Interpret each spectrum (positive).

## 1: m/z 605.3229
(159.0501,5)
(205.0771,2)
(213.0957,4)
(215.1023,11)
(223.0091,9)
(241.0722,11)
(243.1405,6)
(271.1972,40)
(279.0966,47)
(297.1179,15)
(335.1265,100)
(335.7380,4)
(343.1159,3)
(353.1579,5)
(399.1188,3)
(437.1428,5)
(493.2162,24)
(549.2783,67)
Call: Ion formula C33H51O6P2+; adduct and structure open. This scan alone may not settle the call. Observed at 53.1 min.

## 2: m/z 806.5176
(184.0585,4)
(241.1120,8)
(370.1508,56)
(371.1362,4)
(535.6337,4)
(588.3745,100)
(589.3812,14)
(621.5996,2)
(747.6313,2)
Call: C48H69N3NaO6+; most likely C48H69N3O6 as [M+Na]+. No structure assigned. Likely class: Benzene and substituted derivatives. This scan alone may not settle the call. Observed at 52.9 min.
Chance of each structure for C48H69N3O6 [M+Na]+: Irganox 3114, CC(C)(C)c1cc(Cn2c(=O)n(Cc3cc(C(C)(C)C)c(O)c(C(C)(C)C)c3)c(=O)n(Cc3cc(C(C)(C)C)c(O)c(C(C)(C)C)c3)c2=O)cc(C(C)(C)C)c1O (30%); not listed (70%)

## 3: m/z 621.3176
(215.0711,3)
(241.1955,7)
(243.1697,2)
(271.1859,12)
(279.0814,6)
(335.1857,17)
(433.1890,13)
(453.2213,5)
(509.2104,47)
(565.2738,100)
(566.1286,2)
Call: Ion formula C33H51O7P2+; adduct and structure open. This scan alone may not settle the call. Much of the strong signal is not assigned to this ion. Observed at 53.0 min.

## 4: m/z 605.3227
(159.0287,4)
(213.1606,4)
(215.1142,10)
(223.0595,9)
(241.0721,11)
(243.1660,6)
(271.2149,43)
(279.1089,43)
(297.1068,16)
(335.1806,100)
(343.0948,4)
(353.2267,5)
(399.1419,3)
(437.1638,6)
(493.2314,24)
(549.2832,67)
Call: Likely Bis (2,4-di-tert-butylphenyl) pentaerythritol diphosphite, CC(C)(C)c1ccc(OP2OCC3(CO2)COP(Oc2ccc(C(C)(C)C)cc2C(C)(C)C)OC3)c(C(C)(C)C)c1 (C33H50O6P2, [M+H]+). Likely class: Benzene and substituted derivatives. This scan alone may not settle the call. Observed at 52.0 min.
Chance of each structure for C33H50O6P2 [M+H]+: Bis (2,4-di-tert-butylphenyl) pentaerythritol diphosphite, CC(C)(C)c1ccc(OP2OCC3(CO2)COP(Oc2ccc(C(C)(C)C)cc2C(C)(C)C)OC3)c(C(C)(C)C)c1 (73%); not listed (27%)
Annotated peaks: 493.2314 = C26H39O5P2+; 353.2267 = C20H34O3P+

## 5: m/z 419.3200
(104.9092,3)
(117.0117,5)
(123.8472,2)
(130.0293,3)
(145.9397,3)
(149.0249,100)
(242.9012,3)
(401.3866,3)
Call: Best ion formula, uncertain: C26H43O4+. Likely class: Benzene and substituted derivatives. Observed at 52.7 min.
Chance of each structure for C26H42O4 [M+H]+: Diisononyl phthalate, CC(C)CCCCCCOC(=O)c1ccccc1C(=O)OCCCCCCC(C)C (16%); not listed (84%)
Annotated peaks: 149.0249 = C8H5O3+

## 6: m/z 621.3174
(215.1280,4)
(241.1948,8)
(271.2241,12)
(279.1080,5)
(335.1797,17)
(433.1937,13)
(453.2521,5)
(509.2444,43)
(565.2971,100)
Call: Ion formula C33H51O7P2+; adduct and structure open. This scan alone may not settle the call. Observed at 52.0 min.

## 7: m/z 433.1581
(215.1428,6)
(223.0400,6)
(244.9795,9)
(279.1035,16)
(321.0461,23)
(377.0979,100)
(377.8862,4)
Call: Candidate ion formulas, none certain: C20H25N4O5S+, score 0.16. Mass differences fit C4H8 to 377.0979. Observed at 52.1 min.

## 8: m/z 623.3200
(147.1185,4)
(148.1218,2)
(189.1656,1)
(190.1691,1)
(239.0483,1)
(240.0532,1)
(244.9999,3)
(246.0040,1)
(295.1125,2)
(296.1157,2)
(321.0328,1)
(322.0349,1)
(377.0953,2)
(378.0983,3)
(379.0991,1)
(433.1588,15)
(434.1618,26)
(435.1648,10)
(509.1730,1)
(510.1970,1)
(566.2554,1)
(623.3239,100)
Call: Best ion formula, uncertain: C33H51O7P2+. The selected precursor is its M+2 isotope peak. Observed at 52.4 min.

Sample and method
Organism: Mus musculus
Instrument: LTQ Orbitrap Velos
Preparation in this study: Lipid extraction from about 2x10^5 dendritic cells; LC-MS in positive ion mode on an LTQ Orbitrap Velos.
Method: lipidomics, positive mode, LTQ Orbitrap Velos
Time: 8 h
Material: dendritic cells
Treatment: mock inoculum
Title: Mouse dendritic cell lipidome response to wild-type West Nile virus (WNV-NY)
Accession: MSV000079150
